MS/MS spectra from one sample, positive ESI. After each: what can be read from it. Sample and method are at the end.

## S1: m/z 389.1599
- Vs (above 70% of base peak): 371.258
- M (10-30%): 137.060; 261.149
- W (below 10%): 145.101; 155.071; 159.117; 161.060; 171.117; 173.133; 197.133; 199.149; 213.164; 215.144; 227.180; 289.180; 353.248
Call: Ion formula probably C21H25O7+. Some main peaks are unassigned, so the spectrum may be mixed. Retention time: 12.7 min.

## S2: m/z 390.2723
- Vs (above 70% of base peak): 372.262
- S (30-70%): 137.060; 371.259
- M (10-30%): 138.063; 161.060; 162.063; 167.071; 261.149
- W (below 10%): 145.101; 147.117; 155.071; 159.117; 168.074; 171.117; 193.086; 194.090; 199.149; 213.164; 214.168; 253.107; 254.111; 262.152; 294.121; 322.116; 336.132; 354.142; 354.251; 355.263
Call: Composition C24H37O4+; not identified further. The selected precursor is its M+1 isotope peak. Retention time: 12.7 min.

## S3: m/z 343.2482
- Vs (above 70% of base peak): 71.050 [C4H7O+]; 115.076 [C6H11O2+]
- S (30-70%): 55.055 [C4H7+]; 73.066 [C4H9O+]; 95.086 [C7H11+]; 113.097 [C7H13O+]
- M (10-30%): 69.071 [C5H9+]; 81.071 [C6H9+]; 83.050 [C5H7O+]; 87.081 [C5H11O+]; 93.071 [C7H9+]; 97.065 [C6H9O+]; 105.070 [C8H9+]; 107.086 [C8H11+]; 109.102 [C8H13+]; 111.081 [C7H11O+]; 119.086 [C9H11+]; 121.102 [C9H13+]; 123.081 [C8H11O+]; 133.102 [C10H13+]; 135.117 [C10H15+]; 141.092 [C8H13O2+]; 145.102 [C11H13+]; 147.117 [C11H15+]; 151.112 [C10H15O+]; 159.117 [C12H15+]; 161.133 [C12H17+]; 199.149
Call: Ion formula probably C19H35O5+. Estimated probability 0.59. Retention time: 12.9 min.

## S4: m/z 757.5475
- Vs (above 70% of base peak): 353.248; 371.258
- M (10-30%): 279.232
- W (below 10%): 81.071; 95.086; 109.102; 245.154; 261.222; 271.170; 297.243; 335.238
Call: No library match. Candidate ion formulas, none certain: C42H77O11+ (score 0.51, explains 94%). The first would be C42H76O11 as [M+H]+. Under C42H77O11+: main product ions: 371.258 C24H35O3+, 353.248 C24H33O2+, 335.238 C24H31O+, 297.243 C18H33O3+, 279.232 C18H31O2+, 271.170 C18H23O2+, 261.222 C18H29O+, 245.154 C16H21O2+, 109.102 C8H13+, 95.086 C7H11+, 81.071 C6H9+. Retention time: 12.8 min.

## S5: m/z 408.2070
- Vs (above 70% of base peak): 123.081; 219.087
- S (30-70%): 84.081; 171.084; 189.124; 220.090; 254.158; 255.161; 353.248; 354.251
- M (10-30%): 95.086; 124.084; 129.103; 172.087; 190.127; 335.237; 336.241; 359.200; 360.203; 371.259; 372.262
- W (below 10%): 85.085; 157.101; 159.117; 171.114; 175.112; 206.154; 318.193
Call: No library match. No confident formula. Neutral losses: CH4S to 360.203. Fragments with one fitting formula: 159.117 C12H15+, 157.101 C12H13+, 95.086 C7H11+, 84.081 C5H10N+. Commonly read as 84.081 (lysine or pipecolate immonium), though other structures fit. Retention time: 12.8 min.

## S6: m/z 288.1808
- Vs (above 70% of base peak): 111.081 [C7H11O+]
- S (30-70%): 69.071 [C5H9+]; 81.071 [C6H9+]; 93.071 [C7H9+]; 95.086 [C7H11+]; 97.065 [C6H9O+]; 99.045 [C5H7O2+]; 101.060 [C5H9O2+]; 107.086 [C8H11+]; 109.102 [C8H13+]; 113.060 [C6H9O2+]; 123.081 [C8H11O+]; 123.117 [C9H15+]; 147.117 [C11H15+]
- M (10-30%): 59.050 [C3H7O+]; 71.050 [C4H7O+]; 83.086 [C6H11+]; 99.081 [C6H11O+]; 115.076 [C6H11O2+]; 121.102 [C9H13+]; 125.097 [C8H13O+]; 135.117 [C10H15+]; 149.132 [C11H17+]; 153.092 [C9H13O2+]; 165.128 [C11H17O+]; 229.143; 251.200; 252.204
Call: Ion C14H26NO5+, likely [M+NH4]+ of C14H22O5; structure open. Estimated probability 0.84. Retention time: 12.8 min.

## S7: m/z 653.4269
- Vs (above 70% of base peak): 229.144 [C12H21O4+]
- M (10-30%): 147.117 [C11H15+]; 165.128 [C11H17O+]; 353.248 [C24H33O2+]; 371.259 [C24H35O3+]
- W (below 10%): 211.133 [C12H19O3+]
Call: Ion formula probably C36H61O10+. This ion alone may not settle the call. Estimated probability 0.51. Retention time: 12.8 min.

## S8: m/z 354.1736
- Vs (above 70% of base peak): 133.102 [C10H13+]; 191.143 [C13H19O+]
- S (30-70%): 137.096 [C9H13O+]
- M (10-30%): 107.086 [C8H11+]; 122.028 [C3H8NO2S+]
- W (below 10%): 81.071 [C6H9+]; 121.102 [C9H13+]; 135.081 [C9H11O+]; 145.101 [C11H13+]; 149.133 [C11H17+]; 159.117 [C12H15+]; 164.038 [C5H10NO3S+]; 173.133 [C13H17+]; 245.154 [C16H21O2+]; 299.201; 300.204; 335.238
Call: Ion C18H28NO4S+, likely [M+H]+ of C18H27NO4S; structure open. Estimated probability 0.81. Retention time: 12.8 min.

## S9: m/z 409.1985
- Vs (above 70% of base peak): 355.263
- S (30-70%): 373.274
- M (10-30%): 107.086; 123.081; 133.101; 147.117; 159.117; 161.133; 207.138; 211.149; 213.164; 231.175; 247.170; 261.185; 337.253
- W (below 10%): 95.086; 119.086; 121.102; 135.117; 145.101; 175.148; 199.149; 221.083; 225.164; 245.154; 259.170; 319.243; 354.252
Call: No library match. No confident formula. Fragments with one fitting formula: 161.133 C12H17+, 159.117 C12H15+, 147.117 C11H15+, 145.101 C11H13+, 135.117 C10H15+, 133.101 C10H13+, 121.102 C9H13+, 119.086 C9H11+, 107.086 C8H11+, 95.086 C7H11+. Retention time: 12.9 min.

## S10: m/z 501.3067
- Vs (above 70% of base peak): 71.050 [C4H7O+]; 115.076 [C6H11O2+]
- S (30-70%): 55.055 [C4H7+]; 73.066 [C4H9O+]
- M (10-30%): 81.071 [C6H9+]; 83.050 [C5H7O+]; 85.066 [C5H9O+]; 87.081 [C5H11O+]; 93.070 [C7H9+]; 95.086 [C7H11+]; 97.065 [C6H9O+]; 105.071 [C8H9+]; 107.086 [C8H11+]; 109.065 [C7H9O+]; 109.102 [C8H13+]; 113.097 [C7H13O+]; 119.086 [C9H11+]; 121.102 [C9H13+]; 133.101 [C10H13+]; 145.102 [C11H13+]; 147.117 [C11H15+]; 149.133 [C11H17+]; 209.081 [C11H13O4+]
- W (below 10%): 111.081 [C7H11O+]; 123.117 [C9H15+]; 135.117 [C10H15+]; 159.117 [C12H15+]; 161.133 [C12H17+]
Call: [M+H]+ of C26H44O9; probably Mupirocin, CC(=CC(=O)OCCCCCCCCC(=O)O)CC1OCC(CC2OC2C(C)C(C)O)C(O)C1O or a near isomer. Estimated probability 0.81. Retention time: 12.9 min.
Chance of each structure for C26H44O9 [M+H]+: Mupirocin, CC(=CC(=O)OCCCCCCCCC(=O)O)CC1OCC(CC2OC2C(C)C(C)O)C(O)C1O, p=0.46; CC(=CC(=O)OCCCCCCCCC(=O)O)CC1OCC2CC(C(O)C(C)C(C)O)OC2C1O, p=0.12; C=C1CC(C)(C(O)C(=O)CC2OCOC3C2OC(CC(CO)OC)C(C)(C)C3OC)OC(C)C1C, p=0.04; COC1C(C)OC(C)(CC(C)C=CC=C(C)C2OC(CC(=O)O)C(O)C(OC)C2(C)O)C(O)C1C (in silico), p=0.03; other, p=0.35

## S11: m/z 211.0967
- Vs (above 70% of base peak): 135.081 [C9H11O+]; 147.117
- S (30-70%): 81.071 [C6H9+]; 109.065 [C7H9O+]; 123.117 [C9H15+]; 151.076 [C9H11O2+]; 151.112; 165.091 [C10H13O2+]; 165.128; 175.112; 193.086 [C11H13O3+]; 193.123
- M (10-30%): 67.055 [C5H7+]; 83.050 [C5H7O+]; 85.066 [C5H9O+]; 91.055 [C7H7+]; 95.086 [C7H11+]; 97.065 [C6H9O+]; 105.034 [C7H5O+]; 105.070 [C8H9+]; 107.086 [C8H11+]; 109.102 [C8H13+]; 113.060 [C6H9O2+]; 119.086 [C9H11+]; 121.102 [C9H13+]; 123.081 [C8H11O+]; 133.102 [C10H13+]; 157.101
Call: Composition C11H15O4+; not identified further. Estimated probability 1.00. Retention time: 12.8 min.

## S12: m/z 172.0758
- Vs (above 70% of base peak): 172.076 [precursor]
- S (30-70%): 144.081 [C10H10N+]; 154.065 [C11H8N+]
- M (10-30%): 55.019 [C3H3O+]; 109.102
- W (below 10%): 55.055; 57.071; 67.055 [C5H7+]; 69.071; 71.050; 71.086; 81.071; 83.086; 93.070; 95.086; 97.065; 107.086; 110.105; 111.081; 112.084; 113.060; 118.066 [C8H8N+]; 125.096; 135.117; 143.074; 145.065 [C10H9O+]; 153.128; 155.107
Call: Ion C11H10NO+, likely [M+H]+ of C11H9NO; structure open. Estimated probability 0.87. Retention time: 12.7 min.

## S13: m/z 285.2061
- Vs (above 70% of base peak): 71.050 [C4H7O+]; 99.081 [C6H11O+]; 107.086 [C8H11+]
- S (30-70%): 71.086 [C5H11+]; 81.071 [C6H9+]; 93.071 [C7H9+]; 95.086 [C7H11+]; 109.102 [C8H13+]; 115.076 [C6H11O2+]; 119.086 [C9H11+]; 121.102 [C9H13+]; 123.081 [C8H11O+]; 133.102 [C10H13+]; 203.180 [C15H23+]
- M (10-30%): 67.055 [C5H7+]; 79.055 [C6H7+]; 97.065 [C6H9O+]; 105.070 [C8H9+]; 109.065 [C7H9O+]; 111.081 [C7H11O+]; 135.117 [C10H15+]; 137.097 [C9H13O+]; 141.128 [C9H17O+]; 147.117 [C11H15+]; 175.149 [C13H19+]; 199.149 [C15H19+]; 217.159 [C15H21O+]; 249.186 [C16H25O2+]
Call: Ion C16H29O4+, likely [M+H]+ of C16H28O4; structure open. Estimated probability 0.77. Retention time: 12.9 min.

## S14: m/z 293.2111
- Vs (above 70% of base peak): 123.081 [C8H11O+]; 151.112 [C10H15O+]; 173.060; 275.201 [C18H27O2+]
- S (30-70%): 67.055 [C5H7+]; 69.071 [C5H9+]; 79.055 [C6H7+]; 81.071 [C6H9+]; 91.055 [C7H7+]; 93.071 [C7H9+]; 95.050 [C6H7O+]; 95.086 [C7H11+]; 105.070 [C8H9+]; 107.086 [C8H11+]; 109.102 [C8H13+]; 119.086 [C9H11+]; 121.102 [C9H13+]; 133.102 [C10H13+]; 135.117 [C10H15+]; 145.101 [C11H13+]; 147.117 [C11H15+]; 149.096 [C10H13O+]; 155.049; 159.117 [C12H15+]; 163.112 [C11H15O+]; 177.128 [C12H17O+]; 211.039; 229.050
Call: Composition C18H29O3+; not identified further. Class: Fatty Acyls. Estimated probability 1.00. Retention time: 12.8 min.

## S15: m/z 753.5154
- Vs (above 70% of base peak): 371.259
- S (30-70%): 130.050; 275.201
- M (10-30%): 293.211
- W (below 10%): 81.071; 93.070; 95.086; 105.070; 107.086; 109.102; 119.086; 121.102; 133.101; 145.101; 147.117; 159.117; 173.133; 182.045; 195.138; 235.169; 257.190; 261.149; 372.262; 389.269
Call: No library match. No confident formula. Fragments with one fitting formula: 173.133 C13H17+, 159.117 C12H15+, 147.117 C11H15+, 133.101 C10H13+, 130.050 C5H8NO3+, 121.102 C9H13+, 119.086 C9H11+, 107.086 C8H11+, 95.086 C7H11+, 93.070 C7H9+, 81.071 C6H9+. Retention time: 12.7 min.

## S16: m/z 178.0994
- Vs (above 70% of base peak): 178.100 [precursor]
- S (30-70%): 83.086 [C6H11+]; 97.102 [C7H13+]; 125.097
- M (10-30%): 55.055 [C4H7+]; 107.086
- W (below 10%): 57.071 [C4H9+]; 59.050 [C3H7O+]; 69.034 [C4H5O+]; 69.071 [C5H9+]; 79.055 [C6H7+]; 81.071 [C6H9+]; 86.061 [C4H8NO+]; 91.055; 100.076 [C5H10NO+]; 100.113 [C6H14N+]; 105.070; 119.086; 121.101; 133.101; 137.060; 137.096; 142.123 [C8H16NO+]; 146.032; 147.044; 150.092; 161.096
Call: Ion C8H17ClNO+, likely [M+H]+ of C8H16ClNO; structure open. Estimated probability 0.86. Retention time: 12.7 min.
Chance of each structure for C8H16ClNO [M+H]+: 8-chlorooctanamide, NC(=O)CCCCCCCCl, p=0.34; 3-chlorooctanamide, CCCCCC(Cl)CC(N)=O, p=0.06; other, p=0.60

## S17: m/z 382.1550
- Vs (above 70% of base peak): 250.112
- S (30-70%): 182.050 [C6H8N5S+]
- M (10-30%): 194.050; 382.155 [precursor]
Call: [M+H]+ of C16H23N5O4S; best candidate, uncertain: CSc1nc(NCC=C(C)C)c2ncn(C3OC(CO)C(O)C3O)c2n1. Class: Purine nucleosides. Estimated probability 0.53. Retention time: 12.9 min.
Chance of each structure for C16H23N5O4S [M+H]+: CSc1nc(NCC=C(C)C)c2ncn(C3OC(CO)C(O)C3O)c2n1, p=0.53; other, p=0.47

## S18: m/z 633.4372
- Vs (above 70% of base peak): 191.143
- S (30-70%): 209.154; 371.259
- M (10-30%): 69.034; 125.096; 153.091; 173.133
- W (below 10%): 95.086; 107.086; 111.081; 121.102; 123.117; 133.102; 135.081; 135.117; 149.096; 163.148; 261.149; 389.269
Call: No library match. Candidate ion formulas, none certain: C37H61O8+ (score 0.69, explains 100%). The first would be C37H60O8 as [M+H]+. Under C37H61O8+: main product ions: 389.269 C24H37O4+, 371.259 C24H35O3+, 261.149 C16H21O3+, 209.154 C13H21O2+, 191.143 C13H19O+, 173.133 C13H17+, 163.148 C12H19+, 153.091 C9H13O2+, 149.096 C10H13O+, 135.117 C10H15+, 135.081 C9H11O+, 133.102 C10H13+, 125.096 C8H13O+, 123.117 C9H15+, 121.102 C9H13+, 111.081 C7H11O+, 107.086 C8H11+, 95.086 C7H11+, 69.034 C4H5O+. Retention time: 12.6 min.

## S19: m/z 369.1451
- Vs (above 70% of base peak): 281.129 [C17H17N2O2+]
- S (30-70%): 323.140 [C19H19N2O3+]
- M (10-30%): 84.081 [C5H10N+]; 126.092 [C7H12NO+]; 263.118 [C17H15N2O+]; 334.238
- W (below 10%): 123.081 [C8H11O+]; 324.254; 327.135 [C18H19N2O4+]; 351.233; 352.249
Call: Ion C20H21N2O5+, likely [M+H]+ of C20H20N2O5; structure open. Estimated probability 0.73. Retention time: 12.8 min.

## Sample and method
Organism: Mus musculus
Mass spectrometer: Q-Exactive
Preparation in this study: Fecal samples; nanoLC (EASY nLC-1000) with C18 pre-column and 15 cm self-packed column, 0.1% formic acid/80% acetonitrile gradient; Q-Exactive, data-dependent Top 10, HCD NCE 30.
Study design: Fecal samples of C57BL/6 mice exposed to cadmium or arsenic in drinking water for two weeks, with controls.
Strain: C57BL/6
Material: feces
Time: 2 weeks exposure
Method: nanoLC Q-Exactive positive DDA
Medium: drinking water
Title: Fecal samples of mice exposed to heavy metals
